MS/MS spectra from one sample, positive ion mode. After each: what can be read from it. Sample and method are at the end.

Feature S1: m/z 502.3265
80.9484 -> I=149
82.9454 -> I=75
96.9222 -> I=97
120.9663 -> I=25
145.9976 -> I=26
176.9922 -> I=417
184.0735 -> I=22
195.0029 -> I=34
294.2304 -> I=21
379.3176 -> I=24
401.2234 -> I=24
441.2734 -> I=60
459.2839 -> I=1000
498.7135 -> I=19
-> Tentative composition C24H50NNaO6P+. It comes off at 17.2 min.

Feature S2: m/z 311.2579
57.0343 -> I=271 "C3H5O+"
57.0707 -> I=329 "C4H9+"
67.0549 -> I=255 "C5H7+"
69.0705 -> I=572 "C5H9+"
81.0704 -> I=516 "C6H9+"
83.0861 -> I=574 "C6H11+"
95.0860 -> I=499 "C7H11+"
97.1016 -> I=453 "C7H13+"
109.1015 -> I=281 "C8H13+"
121.1014 -> I=399 "C9H13+"
135.1168 -> I=356 "C10H15+"
209.1171 -> I=577
237.1120 -> I=512
311.2576 -> I=1000 "precursor"
-> Ion formula C19H35O3+; adduct and structure open. Likely class: Glycerolipids. Estimated probability 1.00. It comes off at 17.2 min.

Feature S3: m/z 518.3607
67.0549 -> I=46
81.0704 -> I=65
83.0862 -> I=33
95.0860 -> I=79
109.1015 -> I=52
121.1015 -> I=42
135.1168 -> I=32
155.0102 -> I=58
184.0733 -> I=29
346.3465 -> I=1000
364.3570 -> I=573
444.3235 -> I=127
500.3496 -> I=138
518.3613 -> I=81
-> Ion formula C27H53NO6P+; adduct and structure open. It comes off at 17.3 min.

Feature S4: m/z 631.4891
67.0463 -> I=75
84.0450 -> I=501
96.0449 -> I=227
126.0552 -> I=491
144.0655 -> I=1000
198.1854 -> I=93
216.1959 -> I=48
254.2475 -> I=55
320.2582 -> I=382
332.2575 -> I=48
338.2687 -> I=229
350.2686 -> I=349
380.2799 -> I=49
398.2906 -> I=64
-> Candidate ion formulas, none certain: C34H67N2O8+ (score 0.64, explains 90%). Assuming C34H67N2O8+: fragments: 398.2906 C22H40NO5+, 338.2687 C20H36NO3+, 320.2582 C20H34NO2+, 216.1959 C12H26NO2+, 198.1854 C12H24NO+, 144.0655 C6H10NO3+, 126.0552 C6H8NO2+, 96.0449 C5H6NO+, 84.0450 C4H6NO+. It comes off at 17.3 min.

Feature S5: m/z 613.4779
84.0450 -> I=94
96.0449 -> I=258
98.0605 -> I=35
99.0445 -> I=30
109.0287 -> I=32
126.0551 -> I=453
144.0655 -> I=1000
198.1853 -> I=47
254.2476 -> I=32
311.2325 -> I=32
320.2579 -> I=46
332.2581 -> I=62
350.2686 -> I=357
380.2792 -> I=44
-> Small ions: 144.0655 C6H10NO3+, 126.0551 C6H8NO2+, 96.0449 C5H6NO+, 84.0450 C4H6NO+. Candidate ion formulas, none certain: C34H65N2O7+ (score 0.42, explains 90%). It comes off at 17.3 min.

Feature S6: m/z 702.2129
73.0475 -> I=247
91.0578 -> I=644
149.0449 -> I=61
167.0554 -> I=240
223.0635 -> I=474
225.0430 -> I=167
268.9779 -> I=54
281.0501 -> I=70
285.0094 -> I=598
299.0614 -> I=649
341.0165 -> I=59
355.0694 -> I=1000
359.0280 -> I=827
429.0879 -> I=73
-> Reads as siloxane background ion. Estimated probability 0.95. It comes off at 17.4 min.

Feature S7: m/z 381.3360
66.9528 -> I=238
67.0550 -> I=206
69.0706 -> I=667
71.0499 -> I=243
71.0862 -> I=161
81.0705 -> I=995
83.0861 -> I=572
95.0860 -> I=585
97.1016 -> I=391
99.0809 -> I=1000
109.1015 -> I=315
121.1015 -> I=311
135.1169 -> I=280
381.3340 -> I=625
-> Candidate ion formulas, none certain: C24H45O3+ (score 0.88, explains 85%). Assuming C24H45O3+: peaks explained: 135.1169 C10H15+, 121.1015 C9H13+, 109.1015 C8H13+, 99.0809 C6H11O+, 97.1016 C7H13+, 95.0860 C7H11+, 83.0861 C6H11+, 81.0705 C6H9+, 71.0862 C5H11+, 71.0499 C4H7O+, 69.0706 C5H9+, 67.0550 C5H7+. It comes off at 17.5 min.

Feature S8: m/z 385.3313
57.0707 -> I=542 "C4H9+"
69.0706 -> I=559 "C5H9+"
71.0862 -> I=449 "C5H11+"
81.0705 -> I=850 "C6H9+"
83.0861 -> I=768 "C6H11+"
95.0860 -> I=892 "C7H11+"
97.1016 -> I=733 "C7H13+"
109.1015 -> I=701 "C8H13+"
111.1171 -> I=460 "C8H15+"
121.1014 -> I=812 "C9H13+"
135.1169 -> I=1000 "C10H15+"
149.1325 -> I=500 "C11H17+"
275.2731 -> I=662
367.3393 -> I=490
-> Likely the lipid MG 20:1 (C23H44O4, [M+H]+). Estimated probability 0.71. It comes off at 17.5 min.

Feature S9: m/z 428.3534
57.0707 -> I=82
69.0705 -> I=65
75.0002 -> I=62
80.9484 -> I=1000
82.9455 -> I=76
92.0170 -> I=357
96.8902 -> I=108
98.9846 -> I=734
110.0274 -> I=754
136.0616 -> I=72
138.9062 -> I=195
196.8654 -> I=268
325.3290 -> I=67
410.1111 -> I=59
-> Small ions: 69.0705 C5H9+, 57.0707 C4H9+. It comes off at 17.5 min.

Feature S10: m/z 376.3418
57.0708 -> I=403 "C4H9+"
67.0085 -> I=301
71.0862 -> I=460 "C5H11+"
81.0704 -> I=240 "C6H9+"
83.0861 -> I=208 "C6H11+"
85.1017 -> I=405 "C6H13+"
95.0860 -> I=456 "C7H11+"
97.1016 -> I=320 "C7H13+"
109.1014 -> I=242 "C8H13+"
111.1170 -> I=169 "C8H15+"
123.1170 -> I=182 "C9H15+"
267.2681 -> I=155 "C18H35O+"
285.2780 -> I=157
341.3045 -> I=1000
-> Tentatively the lipid MG 18:0 (C21H42O4, [M+NH4]+). Estimated probability 0.51. It comes off at 17.6 min.

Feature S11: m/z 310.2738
59.0500 -> I=794 "C3H7O+"
66.9665 -> I=355
67.0550 -> I=626 "C5H7+"
69.0706 -> I=408 "C5H9+"
80.9484 -> I=449
81.0704 -> I=1000 "C6H9+"
82.9454 -> I=395
83.0862 -> I=407 "C6H11+"
93.0703 -> I=467 "C7H9+"
95.0859 -> I=929 "C7H11+"
109.1014 -> I=440 "C8H13+"
121.1014 -> I=878 "C9H13+"
135.1169 -> I=619 "C10H15+"
149.1326 -> I=388 "C11H17+"
-> Tentatively the lipid FA 18:3 methyl ester (C19H32O2, [M+NH4]+). Estimated probability 0.56. It comes off at 17.6 min.

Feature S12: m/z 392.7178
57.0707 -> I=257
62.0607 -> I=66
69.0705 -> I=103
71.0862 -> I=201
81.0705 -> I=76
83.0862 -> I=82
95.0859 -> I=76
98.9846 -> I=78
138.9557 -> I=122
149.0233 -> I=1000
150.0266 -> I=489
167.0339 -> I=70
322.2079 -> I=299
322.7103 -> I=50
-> Small ions: 95.0859 C7H11+, 83.0862 C6H11+, 81.0705 C6H9+, 71.0862 C5H11+, 69.0705 C5H9+, 62.0607 C2H8NO+. It comes off at 17.6 min.

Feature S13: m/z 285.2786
55.0551 -> I=168 "C4H7+"
57.0707 -> I=1000 "C4H9+"
63.0004 -> I=192
67.0759 -> I=207
69.0706 -> I=271 "C5H9+"
71.0863 -> I=711 "C5H11+"
81.0704 -> I=225 "C6H9+"
83.0862 -> I=284 "C6H11+"
85.1017 -> I=456 "C6H13+"
89.0602 -> I=319
95.0860 -> I=275 "C7H11+"
97.1015 -> I=143 "C7H13+"
103.0758 -> I=273 "C5H11O2+"
109.1015 -> I=210 "C8H13+"
-> Likely stearic acid, CCCCCCCCCCCCCCCCCC(=O)O or a close isomer (C18H36O2, [M+H]+). Likely class: Fatty Acyls. Estimated probability 0.81. It comes off at 17.6 min.
Candidates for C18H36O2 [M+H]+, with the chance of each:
  stearic acid, CCCCCCCCCCCCCCCCCC(=O)O 25%
  ethyl hexadecanoate, CCCCCCCCCCCCCCCC(=O)OCC 6%
  something else 69%

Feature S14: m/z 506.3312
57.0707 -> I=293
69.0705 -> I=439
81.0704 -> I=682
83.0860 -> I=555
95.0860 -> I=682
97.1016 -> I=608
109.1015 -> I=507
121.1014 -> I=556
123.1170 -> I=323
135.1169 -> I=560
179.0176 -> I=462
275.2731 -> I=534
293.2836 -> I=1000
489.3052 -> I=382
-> Neutral losses: NH3 to 489.3052. Small ions: 135.1169 C10H15+, 123.1170 C9H15+, 121.1014 C9H13+, 109.1015 C8H13+, 97.1016 C7H13+, 95.0860 C7H11+, 83.0860 C6H11+, 81.0704 C6H9+, 69.0705 C5H9+, 57.0707 C4H9+. It comes off at 17.7 min.

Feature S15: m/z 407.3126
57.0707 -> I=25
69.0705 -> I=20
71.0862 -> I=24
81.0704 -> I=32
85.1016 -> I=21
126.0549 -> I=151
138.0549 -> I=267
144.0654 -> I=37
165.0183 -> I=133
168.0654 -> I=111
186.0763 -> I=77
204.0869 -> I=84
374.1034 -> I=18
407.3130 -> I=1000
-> Tentative composition C23H44NaO4+. Another ion of the same compound would help confirm this. It comes off at 17.7 min.

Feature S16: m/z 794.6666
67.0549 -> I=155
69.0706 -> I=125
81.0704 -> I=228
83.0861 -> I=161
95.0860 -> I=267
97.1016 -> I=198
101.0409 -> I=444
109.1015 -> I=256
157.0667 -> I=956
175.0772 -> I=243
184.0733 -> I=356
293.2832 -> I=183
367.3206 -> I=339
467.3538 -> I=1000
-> Small ions: 109.1015 C8H13+, 97.1016 C7H13+, 95.0860 C7H11+, 83.0861 C6H11+, 81.0704 C6H9+, 69.0706 C5H9+, 67.0549 C5H7+. It comes off at 17.7 min.

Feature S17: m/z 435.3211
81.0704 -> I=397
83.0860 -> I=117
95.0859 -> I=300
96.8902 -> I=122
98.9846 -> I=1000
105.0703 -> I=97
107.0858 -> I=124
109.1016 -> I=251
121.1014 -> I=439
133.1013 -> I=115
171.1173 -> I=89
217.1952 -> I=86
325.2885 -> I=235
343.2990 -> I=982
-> Small ions: 171.1173 C13H15+, 133.1013 C10H13+, 121.1014 C9H13+, 109.1016 C8H13+, 107.0858 C8H11+, 105.0703 C8H9+, 95.0859 C7H11+, 83.0860 C6H11+, 81.0704 C6H9+. It comes off at 17.7 min.

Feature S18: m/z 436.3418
57.0707 -> I=116 "C4H9+"
71.0862 -> I=155 "C5H11+"
80.9484 -> I=25
82.9454 -> I=24
98.9846 -> I=20
113.1326 -> I=17
149.0233 -> I=1000 "C8H5O3+"
167.0339 -> I=146 "C8H7O4+"
344.3027 -> I=26
-> C26H46NO4+; most likely C26H42O4 as [M+NH4]+. No structure assigned. Likely class: Benzene and substituted derivatives. Estimated probability 0.93. It comes off at 17.7 min.
Candidates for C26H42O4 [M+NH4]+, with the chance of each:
  Dinonyl phthalate, CCCCCCCCCOC(=O)c1ccccc1C(=O)OCCCCCCCCC 11%
  Octyl decyl phthalate, CCCCCCCCCCOC(=O)c1ccccc1C(=O)OCCCCCCCC 5%
  1-O-heptyl 2-O-undecyl benzene-1,2-dicarboxylate, CCCCCCCCCCCOC(=O)c1ccccc1C(=O)OCCCCCCC 4%
  bis(2-ethylheptyl) benzene-1,2-dicarboxylate, CCCCCC(CC)COC(=O)c1ccccc1C(=O)OCC(CC)CCCCC 3%
  something else 77%

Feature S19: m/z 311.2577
57.0707 -> I=790 "C4H9+"
67.0549 -> I=370 "C5H7+"
69.0705 -> I=947 "C5H9+"
71.0861 -> I=579 "C5H11+"
81.0704 -> I=670 "C6H9+"
83.0860 -> I=917 "C6H11+"
95.0859 -> I=717 "C7H11+"
97.1016 -> I=794 "C7H13+"
109.1014 -> I=400 "C8H13+"
121.1013 -> I=574 "C9H13+"
135.1168 -> I=575 "C10H15+"
209.1170 -> I=425
237.1118 -> I=437
311.2574 -> I=1000 "precursor"
-> C19H35O3+; most likely C19H36O4 as [M+H-H2O]+. No structure assigned. Likely class: Glycerolipids. Estimated probability 0.88. It comes off at 17.8 min.

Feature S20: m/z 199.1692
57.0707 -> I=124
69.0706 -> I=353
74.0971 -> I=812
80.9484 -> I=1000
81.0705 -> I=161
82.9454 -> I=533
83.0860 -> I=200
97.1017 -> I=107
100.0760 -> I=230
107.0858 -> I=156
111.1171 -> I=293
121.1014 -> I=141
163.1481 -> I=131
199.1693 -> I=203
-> C12H23O2+; most likely C12H22O2 as [M+H]+. No structure assigned. Some main peaks are unassigned, so the spectrum may be mixed. It comes off at 17.8 min.

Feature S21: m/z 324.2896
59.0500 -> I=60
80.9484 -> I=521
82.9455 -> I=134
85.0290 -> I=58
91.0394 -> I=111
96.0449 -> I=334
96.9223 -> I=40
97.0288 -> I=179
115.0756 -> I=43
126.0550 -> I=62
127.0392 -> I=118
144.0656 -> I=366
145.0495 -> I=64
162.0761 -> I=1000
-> Tentative composition C20H38NO2+. The call may need more than this one scan. Some main peaks are unassigned, so the spectrum may be mixed. It comes off at 17.8 min.

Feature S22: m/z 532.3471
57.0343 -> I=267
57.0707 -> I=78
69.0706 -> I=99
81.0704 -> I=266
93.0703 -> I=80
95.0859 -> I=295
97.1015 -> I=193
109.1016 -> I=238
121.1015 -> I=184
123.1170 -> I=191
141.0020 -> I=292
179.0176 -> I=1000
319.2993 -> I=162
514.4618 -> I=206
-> Small ions: 123.1170 C9H15+, 121.1015 C9H13+, 109.1016 C8H13+, 97.1015 C7H13+, 95.0859 C7H11+, 93.0703 C7H9+, 81.0704 C6H9+, 69.0706 C5H9+, 57.0343 C3H5O+. It comes off at 18.0 min.

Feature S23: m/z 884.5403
86.0969 -> I=109 "C5H12N+"
104.1074 -> I=50 "C5H14NO+"
125.0000 -> I=28
184.0732 -> I=1000
417.2395 -> I=30
476.3131 -> I=182 "C22H48NNaO6P+"
-> Tentative composition C48H80NNaO10P+. Estimated probability 0.57. It comes off at 18.1 min.

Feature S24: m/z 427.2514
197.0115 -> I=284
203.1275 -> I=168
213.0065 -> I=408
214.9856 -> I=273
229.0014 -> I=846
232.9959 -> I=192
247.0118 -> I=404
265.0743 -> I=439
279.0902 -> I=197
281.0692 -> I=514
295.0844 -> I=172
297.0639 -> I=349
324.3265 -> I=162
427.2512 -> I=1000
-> Unassigned. It comes off at 18.1 min.

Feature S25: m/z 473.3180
57.0706 -> I=24
305.1300 -> I=210 "C17H22O3P+"
361.1924 -> I=1000 "C21H30O3P+"
417.2550 -> I=103 "C25H38O3P+"
-> C29H46O3P+; most likely C29H45O3P as [M+H]+. No structure assigned. Estimated probability 0.75. It comes off at 18.2 min.
Candidates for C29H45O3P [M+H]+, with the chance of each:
  bis(2,4-ditert-butylphenyl) methyl phosphite, COP(Oc1ccc(C(C)(C)C)cc1C(C)(C)C)Oc1ccc(C(C)(C)C)cc1C(C)(C)C 30%
  CC(C)(C)c1ccc(OP(C)(=O)Oc2ccc(C(C)(C)C)cc2C(C)(C)C)c(C(C)(C)C)c1 16%
  something else 54%

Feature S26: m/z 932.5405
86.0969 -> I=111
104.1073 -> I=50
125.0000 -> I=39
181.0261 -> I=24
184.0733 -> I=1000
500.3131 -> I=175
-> Small ions: 104.1073 C5H14NO+, 86.0969 C5H12N+. It comes off at 18.2 min.

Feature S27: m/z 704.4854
57.0707 -> I=259 "C4H9+"
81.0704 -> I=289 "C6H9+"
83.0861 -> I=234 "C6H11+"
95.0860 -> I=510 "C7H11+"
97.1015 -> I=256 "C7H13+"
109.1015 -> I=276 "C8H13+"
121.1014 -> I=225 "C9H13+"
127.1119 -> I=609 "C8H15O+"
135.1170 -> I=223 "C10H15+"
184.0733 -> I=404 "C5H15NO4P+"
217.1949 -> I=236 "C16H25+"
271.2266 -> I=209 "C16H31O3+"
311.2576 -> I=259
563.4665 -> I=1000
-> Tentative composition C37H71NO9P+. Likely class: Glycerophospholipids. Estimated probability 0.74. It comes off at 18.2 min.

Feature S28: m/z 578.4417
81.0705 -> I=224 "C6H9+"
85.0289 -> I=473 "C4H5O2+"
95.0860 -> I=260 "C7H11+"
97.1015 -> I=213 "C7H13+"
109.1015 -> I=375 "C8H13+"
127.0390 -> I=219 "C6H7O3+"
145.0495 -> I=443 "C6H9O4+"
163.0602 -> I=312 "C6H11O5+"
217.1948 -> I=354 "C16H25+"
229.1949 -> I=772 "C17H25+"
299.2733 -> I=221 "C22H35+"
306.8512 -> I=306
381.3511 -> I=1000
458.7384 -> I=280
-> C34H60NO6+; most likely C34H56O6 as [M+NH4]+. No structure assigned. Likely class: Steroids and steroid derivatives. Estimated probability 0.98. It comes off at 18.3 min.

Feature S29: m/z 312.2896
57.0706 -> I=659 "C4H9+"
69.0706 -> I=943 "C5H9+"
80.9483 -> I=488
81.0705 -> I=634 "C6H9+"
83.0861 -> I=1000 "C6H11+"
95.0860 -> I=705 "C7H11+"
97.1016 -> I=780 "C7H13+"
109.1016 -> I=607 "C8H13+"
111.1170 -> I=287 "C8H15+"
121.1015 -> I=488 "C9H13+"
123.1171 -> I=297 "C9H15+"
164.9203 -> I=395
210.1205 -> I=736
238.1156 -> I=843
-> C19H38NO2+; most likely C19H34O2 as [M+NH4]+. No structure assigned. Estimated probability 0.82. It comes off at 18.3 min.

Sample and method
Source given for the study: Bathymodiolus antarcticus|1684310
MS platform: Q Exactive
Preparation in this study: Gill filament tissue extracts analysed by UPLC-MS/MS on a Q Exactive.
This injection: material: gill filament
Dataset: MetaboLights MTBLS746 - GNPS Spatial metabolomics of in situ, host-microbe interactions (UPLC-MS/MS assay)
Keywords: GNPS Metabolomics MetaboLights
